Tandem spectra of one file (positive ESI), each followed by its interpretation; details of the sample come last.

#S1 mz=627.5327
strong (>30%): 95.085 [C7H11+] 341.304 [C21H41O3+] 627.533 [precursor]
medium (5-30%): 91.054 [C7H7+] 93.069 [C7H9+] 97.101 [C7H13+] 105.069 [C8H9+] 107.085 [C8H11+] 109.101 [C8H13+] 117.069 [C9H9+] 119.085 [C9H11+] 121.101 [C9H13+] 123.116 [C9H15+] 131.085 [C10H11+] 133.101 [C10H13+] 147.117 [C11H15+] 157.101 [C12H13+] 171.116 [C13H15+] 203.179 [C15H23+] 267.268 [C18H35O+] 269.226 [C20H29+] 395.314 [C24H43O4+]
weak (<5%): 111.116 [C8H15+] 135.117 [C10H15+] 137.132 [C10H17+] 145.101 [C11H13+] 161.132 [C12H17+]
Ion formula probably C41H71O4+. It comes off at 17.1 min.

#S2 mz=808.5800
strong (>30%): 146.981 [C2H5NaO4P+] 625.515 749.508 [C41H75NaO8P+ (C3H9N lost)] 808.578 [precursor]
medium (5-30%): 115.108 118.920 135.025 159.821 169.107 193.105 235.044 256.906 260.971 298.181 368.120 452.703 472.676 603.535 [C39H71O4+] 650.614 671.709 679.104
Ion formula probably C44H84NNaO8P+. Confidence 0.64. It comes off at 20.9 min.

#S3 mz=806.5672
strong (>30%): 184.006 746.577
medium (5-30%): 622.576 [C39H76NO4+] 626.619 745.661 747.530 [C44H76O7P+ (C2H5NO lost)]
Ion formula probably C46H81NO8P+. A better scan would help confirm this. Confidence 0.71. It comes off at 18.1 min.

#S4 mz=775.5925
strong (>30%): 146.982 570.546 592.528 [C37H70NO4+]
medium (5-30%): 184.073 [C5H15NO4P+] 474.296 [C24H45NO6P+] 716.520 [C39H75NO8P+ (C3H9N lost)] 775.594 [precursor]
Ion formula probably C42H84N2O8P+. A better scan would help confirm this. Confidence 0.75. It comes off at 19.4 min.

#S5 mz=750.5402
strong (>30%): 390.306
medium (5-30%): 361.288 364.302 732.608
Ion formula probably C43H77NO7P+. A better scan would help confirm this. It comes off at 20.5 min.

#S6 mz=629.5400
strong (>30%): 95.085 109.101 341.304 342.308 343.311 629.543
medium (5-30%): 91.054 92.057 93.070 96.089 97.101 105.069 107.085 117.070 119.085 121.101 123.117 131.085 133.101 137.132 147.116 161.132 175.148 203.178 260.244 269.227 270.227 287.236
Ion formula probably C41H71O4+. The selected precursor is its M+2 isotope peak. Confidence 0.73. It comes off at 17.3 min.

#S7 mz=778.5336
strong (>30%): 146.982 [C2H5NaO4P+] 595.469
medium (5-30%): 184.073 573.486 719.461 [C39H69NaO8P+ (C3H9N lost)] 778.533 [precursor]
weak (<5%): 313.273 [C19H37O3+] 463.221 [C23H37NaO6P+]
Ion formula probably C42H78NNaO8P+. Class: Glycerophospholipids. Confidence 0.51. It comes off at 18.0 min.

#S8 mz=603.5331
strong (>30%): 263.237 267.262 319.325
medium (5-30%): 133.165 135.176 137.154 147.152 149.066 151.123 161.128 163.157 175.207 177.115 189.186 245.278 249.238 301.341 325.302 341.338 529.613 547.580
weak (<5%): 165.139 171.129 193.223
Ion formula probably C39H71O4+. It comes off at 17.3 min.

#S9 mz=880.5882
strong (>30%): 184.073 [C5H15NO4P+]
medium (5-30%): 502.329 [C26H49NO6P+] 526.326 600.252
weak (<5%): 226.895 524.310 576.240 697.528 [C44H74O4P+]
Ion formula probably C45H87NO13P+. A better scan would help confirm this. Confidence 0.74. It comes off at 17.3 min.

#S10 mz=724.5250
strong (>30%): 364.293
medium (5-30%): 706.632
Ion formula probably C41H75NO7P+. A better scan would help confirm this. Much of the strong signal is not assigned to this ion. It comes off at 20.2 min.

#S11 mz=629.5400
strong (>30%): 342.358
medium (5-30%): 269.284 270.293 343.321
Ion formula probably C41H71O4+. The selected precursor is its M+2 isotope peak. It comes off at 17.1 min.

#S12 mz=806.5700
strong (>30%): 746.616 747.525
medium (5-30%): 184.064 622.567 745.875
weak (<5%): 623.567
The ion is C46H81NO8P+. A better scan would help confirm this. Much of the strong signal is not assigned to this ion. It comes off at 17.7 min.

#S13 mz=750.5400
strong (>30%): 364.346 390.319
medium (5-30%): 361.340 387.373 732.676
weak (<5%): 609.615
Ion formula probably C43H77NO7P+. A better scan would help confirm this. It comes off at 20.4 min.

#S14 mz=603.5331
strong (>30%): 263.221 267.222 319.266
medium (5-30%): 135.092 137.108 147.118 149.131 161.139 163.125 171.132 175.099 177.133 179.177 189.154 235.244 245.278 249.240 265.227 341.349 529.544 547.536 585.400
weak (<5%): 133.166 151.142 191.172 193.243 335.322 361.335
Ion formula probably C39H71O4+. It comes off at 17.2 min.

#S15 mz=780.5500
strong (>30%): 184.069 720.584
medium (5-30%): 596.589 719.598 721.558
The ion is C44H79NO8P+. A better scan would help confirm this. It comes off at 17.6 min.

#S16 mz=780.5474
strong (>30%): 146.982 [C2H5NaO4P+] 575.501 597.484
medium (5-30%): 184.073 465.233 721.475 [C39H71NaO8P+ (C3H9N lost)] 780.545 [precursor]
Likely formula C42H80NO8P ([M+Na]+, ion C42H80NNaO8P+). Class: Glycerophospholipids. Confidence 0.83. It comes off at 19.2 min.

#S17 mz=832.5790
strong (>30%): 146.981 [C2H5NaO4P+] 649.515
medium (5-30%): 341.304 [C21H41O3+] 627.533 773.507 [C43H75NaO8P+ (C3H9N lost)] 832.582 [precursor]
weak (<5%): 489.235 [C25H39NaO6P+]
A weak lead: PC 38:4, C46H84NO8P, [M+Na]+. Confidence 0.50. It comes off at 20.7 min.

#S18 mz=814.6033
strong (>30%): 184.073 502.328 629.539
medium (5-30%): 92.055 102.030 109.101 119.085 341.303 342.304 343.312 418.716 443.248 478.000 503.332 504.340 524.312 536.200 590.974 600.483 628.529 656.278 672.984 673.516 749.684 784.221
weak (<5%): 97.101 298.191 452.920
Low-mass fragments fit 119.085 C9H11+, 109.101 C8H13+. It comes off at 17.7 min.

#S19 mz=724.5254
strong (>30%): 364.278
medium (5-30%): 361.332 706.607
Ion formula probably C41H75NO7P+. A better scan would help confirm this. It comes off at 20.3 min.

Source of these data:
Acquired on: LTQ Velos ETD
Study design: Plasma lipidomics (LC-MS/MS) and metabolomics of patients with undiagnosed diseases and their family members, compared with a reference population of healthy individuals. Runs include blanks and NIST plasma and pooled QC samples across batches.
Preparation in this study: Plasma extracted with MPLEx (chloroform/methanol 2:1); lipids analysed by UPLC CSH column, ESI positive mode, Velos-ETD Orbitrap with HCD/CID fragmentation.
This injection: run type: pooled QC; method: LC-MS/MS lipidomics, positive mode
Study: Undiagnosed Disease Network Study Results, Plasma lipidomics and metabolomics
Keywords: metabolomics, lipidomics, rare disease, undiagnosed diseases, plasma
